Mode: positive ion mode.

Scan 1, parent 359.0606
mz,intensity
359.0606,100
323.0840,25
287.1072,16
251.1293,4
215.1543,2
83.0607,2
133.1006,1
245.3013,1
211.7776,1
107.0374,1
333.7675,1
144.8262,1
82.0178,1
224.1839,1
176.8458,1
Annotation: Neutral losses: HCl to 323.0840. Small ions: 133.1006 C10H13+, 83.0607 C4H7N2+. It comes off at 11.4 min.

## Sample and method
Organism: Solanum
Mass spectrometer: Q Exactive Plus
Study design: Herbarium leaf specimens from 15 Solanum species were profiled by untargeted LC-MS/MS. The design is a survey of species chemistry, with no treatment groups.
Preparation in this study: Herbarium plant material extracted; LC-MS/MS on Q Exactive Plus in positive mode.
Method: positive mode, Q Exactive Plus
Material: herbarium plant specimen
Data set: RFA Herbarium Solanum samples 2018
Accession: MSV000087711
